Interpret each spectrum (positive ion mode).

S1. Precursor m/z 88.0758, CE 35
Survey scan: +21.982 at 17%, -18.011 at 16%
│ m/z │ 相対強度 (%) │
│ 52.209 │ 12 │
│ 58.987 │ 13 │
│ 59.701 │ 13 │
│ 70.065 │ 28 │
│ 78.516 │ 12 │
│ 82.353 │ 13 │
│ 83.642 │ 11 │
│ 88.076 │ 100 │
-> Composition C4H10NO+; not identified further. A better scan would help confirm this. Retention time: 608 s.

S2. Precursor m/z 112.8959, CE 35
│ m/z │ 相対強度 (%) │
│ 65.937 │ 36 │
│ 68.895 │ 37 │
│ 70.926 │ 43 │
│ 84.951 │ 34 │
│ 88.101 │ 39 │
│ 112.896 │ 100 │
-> Likely inorganic or metal-containing ion. Estimated probability 0.65. Retention time: 605 s.

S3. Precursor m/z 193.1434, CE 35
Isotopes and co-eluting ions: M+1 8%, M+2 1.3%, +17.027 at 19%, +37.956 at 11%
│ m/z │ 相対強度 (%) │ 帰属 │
│ 56.675 │ 3 │  │
│ 57.034 │ 5 │ C3H5O+ loss of C6H16O3 │
│ 59.050 │ 100 │ C3H7O+ loss of C6H14O3 │
│ 74.134 │ 3 │  │
│ 92.353 │ 3 │  │
│ 172.286 │ 3 │  │
│ 177.297 │ 4 │  │
-> Likely formula C9H20O4 ([M+H]+, ion C9H21O4+). Class: Organooxygen compounds. Estimated probability 0.97. Retention time: 606 s.
Structure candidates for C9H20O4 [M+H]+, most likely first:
  0.19 2-[2-(2-hydroxypropoxy)propoxy]propan-1-ol, CC(O)COC(C)COC(C)CO
  0.10 1-[2-(2-hydroxypropoxy)propoxy]propan-2-ol, CC(O)COCC(C)OCC(C)O
  0.07 3-[3-(3-hydroxypropoxy)propoxy]propan-1-ol, OCCCOCCCOCCCO
  0.64 something else

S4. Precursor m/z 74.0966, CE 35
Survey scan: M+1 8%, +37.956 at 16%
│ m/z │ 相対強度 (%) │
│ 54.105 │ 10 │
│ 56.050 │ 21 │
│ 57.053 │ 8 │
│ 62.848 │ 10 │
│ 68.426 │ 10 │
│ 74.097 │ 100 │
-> Composition C4H12N+; not identified further. A better scan would help confirm this. Retention time: 607 s.

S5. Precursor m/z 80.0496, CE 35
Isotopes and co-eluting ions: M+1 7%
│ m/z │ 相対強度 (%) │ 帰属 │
│ 53.039 │ 9 │ C4H5+ loss of HCN │
│ 58.591 │ 1 │  │
│ 63.998 │ 1 │  │
│ 80.050 │ 100 │ precursor │
-> Composition C5H6N+; not identified further. Estimated probability 0.98. Retention time: 605 s.

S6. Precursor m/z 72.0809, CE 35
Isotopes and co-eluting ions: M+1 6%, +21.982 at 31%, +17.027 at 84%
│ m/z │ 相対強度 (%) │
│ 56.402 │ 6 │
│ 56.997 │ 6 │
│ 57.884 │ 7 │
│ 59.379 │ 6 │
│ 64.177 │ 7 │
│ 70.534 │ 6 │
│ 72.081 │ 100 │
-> Best ion formula, uncertain: C4H10N+. Another ion of the same compound would help confirm this. Retention time: 606 s.

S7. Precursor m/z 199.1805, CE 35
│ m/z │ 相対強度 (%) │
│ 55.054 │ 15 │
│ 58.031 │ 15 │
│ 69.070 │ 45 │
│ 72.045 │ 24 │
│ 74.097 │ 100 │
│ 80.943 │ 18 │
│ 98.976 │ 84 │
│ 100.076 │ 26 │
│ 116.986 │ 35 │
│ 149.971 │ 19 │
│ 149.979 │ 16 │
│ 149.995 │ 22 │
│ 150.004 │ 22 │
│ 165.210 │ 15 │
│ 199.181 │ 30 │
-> Best ion formula, uncertain: C11H23N2O+. Much of the strong signal is not assigned to this ion. The spectrum may be mixed. Retention time: 608 s.

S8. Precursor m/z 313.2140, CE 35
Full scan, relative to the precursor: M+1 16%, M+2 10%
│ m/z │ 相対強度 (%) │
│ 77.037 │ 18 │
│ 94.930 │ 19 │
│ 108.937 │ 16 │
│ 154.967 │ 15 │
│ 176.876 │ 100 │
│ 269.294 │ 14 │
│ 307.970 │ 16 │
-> Composition C16H34KO3+; not identified further. Another ion of the same compound would help confirm this. Much of the strong signal is not assigned to this ion. Retention time: 607 s.

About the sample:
Sample origin: Vibrio cholerae
Acquired on: Thermo Fusion Orbitrap
Material: bacterial cells
Strain: N16961 background
Method: hilic pos
Data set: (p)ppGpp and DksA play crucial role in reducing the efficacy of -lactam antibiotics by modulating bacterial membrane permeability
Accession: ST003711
